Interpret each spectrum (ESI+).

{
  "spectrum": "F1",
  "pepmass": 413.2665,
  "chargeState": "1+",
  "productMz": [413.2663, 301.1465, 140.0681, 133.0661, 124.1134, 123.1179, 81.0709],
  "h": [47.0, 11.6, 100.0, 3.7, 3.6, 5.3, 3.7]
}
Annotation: The ion is C24H38NaO4+. A better scan would help confirm this. Some main peaks are unassigned, so the spectrum may be mixed. tR 4.4 min.

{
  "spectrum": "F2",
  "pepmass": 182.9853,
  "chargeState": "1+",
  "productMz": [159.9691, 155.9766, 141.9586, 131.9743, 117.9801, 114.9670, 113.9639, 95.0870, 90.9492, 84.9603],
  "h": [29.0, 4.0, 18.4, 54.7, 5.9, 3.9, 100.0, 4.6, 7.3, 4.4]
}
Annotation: Likely inorganic or metal-containing ion. Confidence 0.80. tR 4.6 min.

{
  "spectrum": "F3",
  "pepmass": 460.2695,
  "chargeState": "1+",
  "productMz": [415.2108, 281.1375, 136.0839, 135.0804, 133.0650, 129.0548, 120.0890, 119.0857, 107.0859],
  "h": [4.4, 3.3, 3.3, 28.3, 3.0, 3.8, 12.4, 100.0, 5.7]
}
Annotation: Tentative composition C25H35N5NaO2+. A better scan would help confirm this. Confidence 0.68. tR 4.7 min.
Assigned peaks: m/z 415.2108 C23H28N4NaO2+; m/z 135.0804 C9H11O+; m/z 119.0857 C9H11+; m/z 107.0859 C8H11+

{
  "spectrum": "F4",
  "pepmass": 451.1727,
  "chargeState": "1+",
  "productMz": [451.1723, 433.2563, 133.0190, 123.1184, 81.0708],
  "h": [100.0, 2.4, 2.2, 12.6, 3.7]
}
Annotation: Tentative composition C24H28NaO7+. This ion alone may not settle the call. tR 4.5 min.

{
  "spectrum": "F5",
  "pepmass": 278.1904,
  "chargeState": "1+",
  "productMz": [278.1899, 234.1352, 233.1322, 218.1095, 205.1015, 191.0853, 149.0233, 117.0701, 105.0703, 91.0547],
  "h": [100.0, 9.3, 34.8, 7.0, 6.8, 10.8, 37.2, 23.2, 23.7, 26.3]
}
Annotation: The ion is C20H24N+. Class: Dibenzocycloheptenes. Confidence 1.00. tR 4.9 min.
Assigned peaks: m/z 278.1899 C20H24N+ precursor; m/z 233.1322 C18H17+; m/z 218.1095 C17H14+•; m/z 205.1015 C16H13+; m/z 191.0853 C15H11+; m/z 117.0701 C9H9+; m/z 105.0703 C8H9+; m/z 91.0547 C7H7+

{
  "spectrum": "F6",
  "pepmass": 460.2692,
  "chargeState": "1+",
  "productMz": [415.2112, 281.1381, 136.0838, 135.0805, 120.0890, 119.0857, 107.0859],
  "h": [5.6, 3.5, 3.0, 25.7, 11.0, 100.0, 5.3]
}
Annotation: Tentative composition C26H38NO6+. A better scan would help confirm this. Confidence 0.86. tR 5.0 min.
Assigned peaks: m/z 135.0805 C9H11O+; m/z 119.0857 C9H11+; m/z 107.0859 C8H11+

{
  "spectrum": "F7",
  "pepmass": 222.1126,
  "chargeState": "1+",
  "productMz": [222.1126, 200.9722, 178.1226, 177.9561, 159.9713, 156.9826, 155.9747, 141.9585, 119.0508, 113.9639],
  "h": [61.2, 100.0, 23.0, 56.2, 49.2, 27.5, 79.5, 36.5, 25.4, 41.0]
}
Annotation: The ion is C12H16NO3+. A better scan would help confirm this. Some main peaks are unassigned, so the spectrum may be mixed. tR 4.8 min.

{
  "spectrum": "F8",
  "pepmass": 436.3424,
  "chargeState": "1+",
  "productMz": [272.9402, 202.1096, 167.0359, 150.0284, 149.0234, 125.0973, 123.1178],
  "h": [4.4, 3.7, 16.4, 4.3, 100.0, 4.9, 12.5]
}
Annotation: Ion C26H46NO4+, likely [M+NH4]+ of C26H42O4; structure open. Class: Benzene and substituted derivatives. Confidence 0.82. tR 4.6 min.
Structure candidates for C26H42O4 [M+NH4]+, most likely first: Dinonyl phthalate, CCCCCCCCCOC(=O)c1ccccc1C(=O)OCCCCCCCCC: 0.10; dinonan-2-yl benzene-1,3-dicarboxylate, CCCCCCCC(C)OC(=O)c1cccc(C(=O)OC(C)CCCCCCC)c1: 0.03; Di(2,6-dimethyl-4-heptyl) phthalate, CC(C)CC(CC(C)C)OC(=O)c1ccccc1C(=O)OC(CC(C)C)CC(C)C: 0.03; other: 0.84
Assigned peaks: m/z 149.0234 C8H5O3+; m/z 125.0973 C8H13O+; m/z 123.1178 C9H15+

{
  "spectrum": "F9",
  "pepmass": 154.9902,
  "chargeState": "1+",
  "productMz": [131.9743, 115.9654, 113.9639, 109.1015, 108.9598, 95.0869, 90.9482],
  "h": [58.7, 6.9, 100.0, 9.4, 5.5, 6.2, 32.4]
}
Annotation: Reads as iron adduct ion (FeC4H7N2O+). Confidence 0.92. tR 5.0 min.

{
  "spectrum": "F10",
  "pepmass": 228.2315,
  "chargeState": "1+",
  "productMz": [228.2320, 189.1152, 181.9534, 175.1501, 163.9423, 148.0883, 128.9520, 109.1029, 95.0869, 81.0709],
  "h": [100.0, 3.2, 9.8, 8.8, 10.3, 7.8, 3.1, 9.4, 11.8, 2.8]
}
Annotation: The ion is C14H30NO+. A better scan would help confirm this. tR 4.6 min.

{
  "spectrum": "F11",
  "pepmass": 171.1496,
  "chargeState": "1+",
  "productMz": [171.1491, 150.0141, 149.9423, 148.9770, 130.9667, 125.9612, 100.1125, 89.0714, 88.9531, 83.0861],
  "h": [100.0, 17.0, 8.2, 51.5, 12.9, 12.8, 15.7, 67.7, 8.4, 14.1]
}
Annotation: Ion C9H19N2O+, likely [M+H]+ of C9H18N2O; structure open. tR 4.5 min.

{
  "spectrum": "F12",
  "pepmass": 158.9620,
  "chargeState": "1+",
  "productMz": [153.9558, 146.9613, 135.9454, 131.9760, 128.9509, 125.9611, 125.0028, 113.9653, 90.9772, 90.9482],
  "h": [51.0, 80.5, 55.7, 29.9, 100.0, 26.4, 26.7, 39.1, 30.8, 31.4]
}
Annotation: Likely inorganic or metal-containing ion. Confidence 0.80. tR 4.6 min.

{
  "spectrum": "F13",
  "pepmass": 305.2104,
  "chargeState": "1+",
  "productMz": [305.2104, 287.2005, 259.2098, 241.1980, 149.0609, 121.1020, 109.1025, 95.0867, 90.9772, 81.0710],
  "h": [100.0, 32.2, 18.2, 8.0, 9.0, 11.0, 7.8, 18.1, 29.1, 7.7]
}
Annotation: Tentative composition C19H29O3+. Confidence 0.56. tR 4.9 min.
Assigned peaks: m/z 305.2104 C19H29O3+ precursor; m/z 287.2005 C19H27O2+; m/z 149.0609 C9H9O2+; m/z 121.1020 C9H13+; m/z 109.1025 C8H13+; m/z 95.0867 C7H11+; m/z 81.0710 C6H9+

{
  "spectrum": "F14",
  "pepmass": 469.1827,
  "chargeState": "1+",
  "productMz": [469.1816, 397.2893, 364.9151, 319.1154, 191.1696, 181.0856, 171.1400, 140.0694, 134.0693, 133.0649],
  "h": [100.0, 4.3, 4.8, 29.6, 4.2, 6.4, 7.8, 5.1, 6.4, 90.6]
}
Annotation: Small ions: 133.0649 C9H9O+. No formula scored well. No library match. tR 4.5 min.

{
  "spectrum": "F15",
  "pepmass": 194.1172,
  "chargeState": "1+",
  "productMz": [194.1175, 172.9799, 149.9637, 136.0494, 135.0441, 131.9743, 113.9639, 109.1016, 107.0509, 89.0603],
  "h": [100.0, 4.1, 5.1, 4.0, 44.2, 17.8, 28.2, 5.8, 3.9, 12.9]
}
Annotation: The ion is C11H16NO2+. A better scan would help confirm this. Confidence 0.97. tR 4.9 min.
Assigned peaks: m/z 194.1175 C11H16NO2+ precursor; m/z 135.0441 C8H7O2+; m/z 109.1016 C8H13+

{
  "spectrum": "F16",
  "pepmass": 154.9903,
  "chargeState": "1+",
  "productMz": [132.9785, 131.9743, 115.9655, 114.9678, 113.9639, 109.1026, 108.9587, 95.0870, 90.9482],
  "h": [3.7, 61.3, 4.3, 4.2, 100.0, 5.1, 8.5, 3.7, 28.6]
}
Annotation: Reads as iron adduct ion (FeC4H7N2O+). Confidence 0.92. tR 4.5 min.

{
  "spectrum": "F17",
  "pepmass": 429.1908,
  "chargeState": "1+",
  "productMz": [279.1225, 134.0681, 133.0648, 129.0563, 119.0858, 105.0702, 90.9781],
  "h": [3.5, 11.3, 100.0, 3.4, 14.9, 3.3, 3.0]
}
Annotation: Tentative composition C24H29O7+. Confidence 0.88. tR 4.5 min.
Assigned peaks: m/z 133.0648 C9H9O+; m/z 119.0858 C9H11+

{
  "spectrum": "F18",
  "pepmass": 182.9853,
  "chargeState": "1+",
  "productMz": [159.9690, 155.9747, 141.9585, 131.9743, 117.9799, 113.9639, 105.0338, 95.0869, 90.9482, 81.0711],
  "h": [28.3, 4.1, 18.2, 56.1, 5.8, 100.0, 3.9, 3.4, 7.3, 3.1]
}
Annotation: Likely inorganic or metal-containing ion. Confidence 0.80. tR 4.7 min.

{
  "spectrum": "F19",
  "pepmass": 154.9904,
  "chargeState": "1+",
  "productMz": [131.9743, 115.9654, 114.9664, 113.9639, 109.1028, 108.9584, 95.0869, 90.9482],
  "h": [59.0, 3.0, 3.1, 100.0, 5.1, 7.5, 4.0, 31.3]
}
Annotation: Reads as iron adduct ion (FeC4H7N2O+). Confidence 0.92. tR 4.6 min.

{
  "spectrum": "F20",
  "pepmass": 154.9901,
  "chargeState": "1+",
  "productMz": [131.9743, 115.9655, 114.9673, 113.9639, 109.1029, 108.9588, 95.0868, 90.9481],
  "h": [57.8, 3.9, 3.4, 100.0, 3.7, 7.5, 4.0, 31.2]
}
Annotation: Reads as iron adduct ion (FeC4H7N2O+). Confidence 0.92. tR 4.7 min.

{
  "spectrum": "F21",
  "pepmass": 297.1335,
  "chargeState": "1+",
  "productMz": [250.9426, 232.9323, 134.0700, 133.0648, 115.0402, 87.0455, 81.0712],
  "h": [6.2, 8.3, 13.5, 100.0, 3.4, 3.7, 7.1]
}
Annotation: Ion C15H21O6+, likely [M+H]+ of C15H20O6; structure open. Confidence 0.83. tR 4.5 min.
Assigned peaks: m/z 133.0648 C9H9O+

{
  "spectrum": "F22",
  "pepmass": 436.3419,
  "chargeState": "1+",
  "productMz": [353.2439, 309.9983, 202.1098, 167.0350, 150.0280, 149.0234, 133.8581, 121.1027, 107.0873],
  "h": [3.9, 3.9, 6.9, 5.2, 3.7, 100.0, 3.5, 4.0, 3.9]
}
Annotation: The ion is C26H46NO4+. Class: Benzene and substituted derivatives. A better scan would help confirm this. Confidence 0.94. tR 4.8 min.
Structure candidates for C26H42O4 [M+NH4]+, most likely first: Dinonyl phthalate, CCCCCCCCCOC(=O)c1ccccc1C(=O)OCCCCCCCCC: 0.20; 2-octadecoxycarbonylbenzoic acid, CCCCCCCCCCCCCCCCCCOC(=O)c1ccccc1C(=O)O: 0.06; 2-(16-methylheptadecan-7-yloxycarbonyl)benzoic acid, CCCCCCC(CCCCCCCCC(C)C)OC(=O)c1ccccc1C(=O)O: 0.04; Octyl decyl phthalate, CCCCCCCCCCOC(=O)c1ccccc1C(=O)OCCCCCCCC: 0.03; 2-(2-methylheptadecan-4-yloxycarbonyl)benzoic acid, CCCCCCCCCCCCCC(CC(C)C)OC(=O)c1ccccc1C(=O)O: 0.03; other: 0.64
Assigned peaks: m/z 167.0350 C8H7O4+; m/z 149.0234 C8H5O3+

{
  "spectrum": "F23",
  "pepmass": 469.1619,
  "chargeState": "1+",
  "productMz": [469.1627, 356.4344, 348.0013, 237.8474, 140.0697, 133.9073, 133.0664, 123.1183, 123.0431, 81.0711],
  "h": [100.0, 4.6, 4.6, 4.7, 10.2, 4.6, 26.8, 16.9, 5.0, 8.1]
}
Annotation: Tentative composition C24H30KO7+. This ion alone may not settle the call. tR 4.7 min.

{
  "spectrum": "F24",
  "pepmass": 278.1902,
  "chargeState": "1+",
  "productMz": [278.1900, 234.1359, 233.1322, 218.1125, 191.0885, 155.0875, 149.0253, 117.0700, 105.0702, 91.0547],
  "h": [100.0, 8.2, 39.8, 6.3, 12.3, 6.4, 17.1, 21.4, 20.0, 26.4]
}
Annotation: The ion is C20H24N+. A better scan would help confirm this. Confidence 0.98. tR 4.4 min.
Assigned peaks: m/z 278.1900 C20H24N+ precursor; m/z 233.1322 C18H17+; m/z 117.0700 C9H9+; m/z 105.0702 C8H9+; m/z 91.0547 C7H7+

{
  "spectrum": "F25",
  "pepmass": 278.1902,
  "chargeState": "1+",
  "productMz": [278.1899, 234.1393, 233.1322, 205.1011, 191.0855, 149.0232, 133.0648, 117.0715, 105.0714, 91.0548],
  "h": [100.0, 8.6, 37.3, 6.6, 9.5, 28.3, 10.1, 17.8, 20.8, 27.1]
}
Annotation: The ion is C20H24N+. A better scan would help confirm this. tR 4.8 min.

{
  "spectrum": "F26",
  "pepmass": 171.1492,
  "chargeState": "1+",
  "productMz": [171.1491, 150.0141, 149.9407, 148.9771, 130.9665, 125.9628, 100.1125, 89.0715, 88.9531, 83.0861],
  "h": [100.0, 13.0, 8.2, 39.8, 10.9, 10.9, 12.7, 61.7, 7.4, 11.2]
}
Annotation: Ion C9H19N2O+, likely [M+H]+ of C9H18N2O; structure open. tR 4.6 min.

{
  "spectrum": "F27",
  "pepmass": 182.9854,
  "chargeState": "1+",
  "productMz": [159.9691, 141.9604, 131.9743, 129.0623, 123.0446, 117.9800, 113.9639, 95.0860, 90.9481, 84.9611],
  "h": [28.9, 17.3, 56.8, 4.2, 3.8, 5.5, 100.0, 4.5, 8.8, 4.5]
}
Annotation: Likely inorganic or metal-containing ion. Confidence 0.80. tR 4.5 min.

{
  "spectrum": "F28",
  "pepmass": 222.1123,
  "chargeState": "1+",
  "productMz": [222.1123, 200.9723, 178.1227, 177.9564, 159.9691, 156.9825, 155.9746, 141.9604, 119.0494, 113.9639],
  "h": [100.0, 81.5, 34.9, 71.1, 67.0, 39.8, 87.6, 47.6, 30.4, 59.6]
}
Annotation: The ion is C12H16NO3+. A better scan would help confirm this. Some main peaks are unassigned, so the spectrum may be mixed. tR 4.6 min.

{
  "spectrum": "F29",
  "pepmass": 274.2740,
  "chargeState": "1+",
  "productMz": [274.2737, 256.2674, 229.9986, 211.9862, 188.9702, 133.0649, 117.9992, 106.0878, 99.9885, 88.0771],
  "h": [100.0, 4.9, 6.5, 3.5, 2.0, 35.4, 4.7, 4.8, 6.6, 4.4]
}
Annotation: The ion is C16H36NO2+. tR 4.8 min.

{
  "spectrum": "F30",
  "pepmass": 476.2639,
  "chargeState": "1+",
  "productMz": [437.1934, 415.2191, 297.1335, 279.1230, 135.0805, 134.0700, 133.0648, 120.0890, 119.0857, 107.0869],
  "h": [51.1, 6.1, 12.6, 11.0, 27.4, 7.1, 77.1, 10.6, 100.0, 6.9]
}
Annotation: Tentative composition C26H38NO7+. This ion alone may not settle the call. Confidence 0.59. tR 4.9 min.
Assigned peaks: m/z 297.1335 C15H21O6+; m/z 279.1230 C15H19O5+; m/z 135.0805 C9H11O+; m/z 133.0648 C9H9O+; m/z 119.0857 C9H11+

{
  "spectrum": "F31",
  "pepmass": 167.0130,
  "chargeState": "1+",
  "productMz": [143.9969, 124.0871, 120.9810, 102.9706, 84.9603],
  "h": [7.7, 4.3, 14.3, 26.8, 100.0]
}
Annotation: Likely inorganic or metal-containing ion. Confidence 0.80. tR 4.5 min.

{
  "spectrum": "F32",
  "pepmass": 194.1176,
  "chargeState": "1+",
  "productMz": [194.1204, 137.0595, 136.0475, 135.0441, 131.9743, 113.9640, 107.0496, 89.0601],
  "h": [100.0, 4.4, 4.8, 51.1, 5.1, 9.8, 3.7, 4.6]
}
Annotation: Mass differences fit C3H9N to 135.0441. Small ions: 107.0496 C7H7O+, 89.0601 C4H9O2+. Candidate ion formulas, none certain: C11H16NO2+ (34% of fragment height). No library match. tR 4.6 min.

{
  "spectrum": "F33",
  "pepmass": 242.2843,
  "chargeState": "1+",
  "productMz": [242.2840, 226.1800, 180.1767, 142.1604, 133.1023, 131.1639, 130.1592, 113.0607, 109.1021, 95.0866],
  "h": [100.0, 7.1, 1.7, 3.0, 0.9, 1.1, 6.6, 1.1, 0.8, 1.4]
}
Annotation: Tentative composition C16H36N+. tR 4.7 min.

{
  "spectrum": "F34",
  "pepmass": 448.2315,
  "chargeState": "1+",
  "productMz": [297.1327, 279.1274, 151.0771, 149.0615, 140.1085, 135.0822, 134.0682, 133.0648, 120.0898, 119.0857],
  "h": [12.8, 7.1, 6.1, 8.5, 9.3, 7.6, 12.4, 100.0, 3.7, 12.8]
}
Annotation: Ion C24H34NO7+, likely [M+NH4]+ of C24H30O7; structure open. A better scan would help confirm this. Confidence 0.72. tR 4.9 min.
Assigned peaks: m/z 133.0648 C9H9O+; m/z 119.0857 C9H11+

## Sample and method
Listed for the study as a whole: Homo sapiens, environmental samples
Instrument: Orbitrap (Q-Exactive)
Study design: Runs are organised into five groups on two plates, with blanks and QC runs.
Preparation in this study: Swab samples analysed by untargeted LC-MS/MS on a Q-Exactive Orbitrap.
Sample: material: swab
